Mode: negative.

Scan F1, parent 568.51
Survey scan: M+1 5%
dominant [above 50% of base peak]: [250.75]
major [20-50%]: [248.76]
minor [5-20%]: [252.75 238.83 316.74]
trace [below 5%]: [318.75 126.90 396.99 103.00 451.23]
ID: Likely inorganic or metal-containing ion. This scan alone may not settle the call. Confidence 0.78. Retention 6.3 min.

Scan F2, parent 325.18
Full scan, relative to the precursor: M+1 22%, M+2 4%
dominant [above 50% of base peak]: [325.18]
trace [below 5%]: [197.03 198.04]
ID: Likely formula C18H30O3S ([M-H]-, ion C18H29O3S-). Likely class: Benzene and substituted derivatives. This scan alone may not settle the call. Confidence 0.92. Retention 6.8 min.

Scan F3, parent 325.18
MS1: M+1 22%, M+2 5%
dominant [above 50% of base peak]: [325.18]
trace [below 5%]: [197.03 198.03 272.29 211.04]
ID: The ion is C18H29O3S-. This scan alone may not settle the call. Retention 6.9 min.

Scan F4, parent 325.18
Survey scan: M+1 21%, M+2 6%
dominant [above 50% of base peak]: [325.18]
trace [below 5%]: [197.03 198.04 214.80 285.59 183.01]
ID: The ion is C18H29O3S-. This scan alone may not settle the call. Retention 6.9 min.

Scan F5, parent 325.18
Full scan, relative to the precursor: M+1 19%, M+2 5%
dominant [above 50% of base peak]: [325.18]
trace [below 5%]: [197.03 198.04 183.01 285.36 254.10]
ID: The ion is C18H29O3S-. This scan alone may not settle the call. Retention 6.9 min.

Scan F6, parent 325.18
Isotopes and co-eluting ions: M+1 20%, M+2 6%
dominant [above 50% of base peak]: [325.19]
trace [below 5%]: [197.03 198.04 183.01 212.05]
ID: Likely formula C18H30O3S ([M-H]-, ion C18H29O3S-). Likely class: Benzene and substituted derivatives. This scan alone may not settle the call. Confidence 0.92. Retention 6.9 min.

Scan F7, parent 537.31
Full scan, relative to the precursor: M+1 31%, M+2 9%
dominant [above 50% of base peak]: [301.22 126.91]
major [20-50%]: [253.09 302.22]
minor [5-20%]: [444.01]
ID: Ion formula probably C29H45O9-. This scan alone may not settle the call. Confidence 0.88. Retention 7.5 min.

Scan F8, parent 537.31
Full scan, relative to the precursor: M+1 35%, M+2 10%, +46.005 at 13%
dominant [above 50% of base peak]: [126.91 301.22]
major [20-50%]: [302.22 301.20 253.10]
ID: Ion formula probably C29H45O9-. This scan alone may not settle the call. Retention 7.5 min.

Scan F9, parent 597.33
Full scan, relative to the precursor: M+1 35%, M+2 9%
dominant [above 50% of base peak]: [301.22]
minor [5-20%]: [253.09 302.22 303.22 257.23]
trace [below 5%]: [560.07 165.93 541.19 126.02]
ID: Ion formula probably C31H49O11-. This ion alone may not settle the call. Confidence 0.85. Retention 7.5 min.

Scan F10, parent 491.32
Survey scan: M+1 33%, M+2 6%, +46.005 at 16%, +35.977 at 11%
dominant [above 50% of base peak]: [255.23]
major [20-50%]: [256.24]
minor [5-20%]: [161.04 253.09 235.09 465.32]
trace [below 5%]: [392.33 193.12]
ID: Likely formula C25H48O9 ([M-H]-, ion C25H47O9-). This scan alone may not settle the call. Confidence 0.74. Retention 8.0 min.

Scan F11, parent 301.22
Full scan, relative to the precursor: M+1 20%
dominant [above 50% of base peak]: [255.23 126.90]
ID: The ion is C20H29O2-. This scan alone may not settle the call. Retention 8.0 min.

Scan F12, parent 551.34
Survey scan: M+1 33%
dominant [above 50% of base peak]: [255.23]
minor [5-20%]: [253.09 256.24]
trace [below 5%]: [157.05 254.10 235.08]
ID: Tentatively the lipid MGMG 16:0 (C25H48O9, [M+CH3COO]-). This ion alone may not settle the call. Confidence 0.60. Retention 8.0 min.

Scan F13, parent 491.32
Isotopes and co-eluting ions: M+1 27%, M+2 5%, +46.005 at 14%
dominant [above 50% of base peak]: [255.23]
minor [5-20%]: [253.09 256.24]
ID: Likely formula C25H48O9 ([M-H]-, ion C25H47O9-). This scan alone may not settle the call. Confidence 0.74. Retention 8.0 min.

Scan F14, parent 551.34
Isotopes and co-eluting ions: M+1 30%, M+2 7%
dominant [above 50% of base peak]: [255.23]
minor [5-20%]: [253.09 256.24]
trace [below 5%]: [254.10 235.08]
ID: Tentatively the lipid MGMG 16:0 (C25H48O9, [M+CH3COO]-). This ion alone may not settle the call. Confidence 0.60. Retention 8.0 min.

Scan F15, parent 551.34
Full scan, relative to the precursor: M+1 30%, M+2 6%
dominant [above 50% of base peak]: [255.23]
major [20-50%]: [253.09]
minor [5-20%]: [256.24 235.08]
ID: Tentatively the lipid MGMG 16:0 (C25H48O9, [M+CH3COO]-). This ion alone may not settle the call. Confidence 0.61. Retention 8.0 min.

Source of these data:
Organism: Asparagopsis taxiformis
Acquired on: Bruker timsTOF
Sample metadata: time: Spring; sampling year: 2023; material: gametophyte thalli; sample source: sample; chromatography: Reversed phase; Phenomenex Kinetex C18 (50 x 2.1mm,1.7um)
Project: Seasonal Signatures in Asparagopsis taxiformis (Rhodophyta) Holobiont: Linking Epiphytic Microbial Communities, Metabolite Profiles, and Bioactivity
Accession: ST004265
